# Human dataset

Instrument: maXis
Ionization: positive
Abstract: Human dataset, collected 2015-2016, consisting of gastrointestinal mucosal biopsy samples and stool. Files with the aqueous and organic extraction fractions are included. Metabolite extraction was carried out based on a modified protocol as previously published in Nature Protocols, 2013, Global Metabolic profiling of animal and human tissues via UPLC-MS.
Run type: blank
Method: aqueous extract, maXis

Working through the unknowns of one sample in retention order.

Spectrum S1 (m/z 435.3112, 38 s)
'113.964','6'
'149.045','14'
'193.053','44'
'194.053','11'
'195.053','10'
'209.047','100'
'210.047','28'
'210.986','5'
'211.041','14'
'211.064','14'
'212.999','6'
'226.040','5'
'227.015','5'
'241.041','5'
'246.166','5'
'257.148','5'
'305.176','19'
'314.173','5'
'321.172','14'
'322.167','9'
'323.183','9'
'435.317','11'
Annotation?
Candidate ion formulas, none certain: C23H47O5S+ (67% of fragment height).

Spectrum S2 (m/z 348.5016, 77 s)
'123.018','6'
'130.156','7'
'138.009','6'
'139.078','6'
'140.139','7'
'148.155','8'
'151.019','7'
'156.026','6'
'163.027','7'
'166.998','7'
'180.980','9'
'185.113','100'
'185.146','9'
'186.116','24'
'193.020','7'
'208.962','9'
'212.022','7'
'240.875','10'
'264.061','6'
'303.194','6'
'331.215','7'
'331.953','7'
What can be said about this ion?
Fragments with one fitting formula: 148.155 C5H18N5+.

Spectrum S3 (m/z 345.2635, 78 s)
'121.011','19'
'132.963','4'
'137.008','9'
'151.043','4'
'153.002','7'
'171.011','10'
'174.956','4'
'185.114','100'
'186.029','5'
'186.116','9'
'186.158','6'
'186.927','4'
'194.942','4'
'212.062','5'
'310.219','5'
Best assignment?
Best ion formula, uncertain: C19H37O5+. Much of the strong signal is not assigned to this ion.
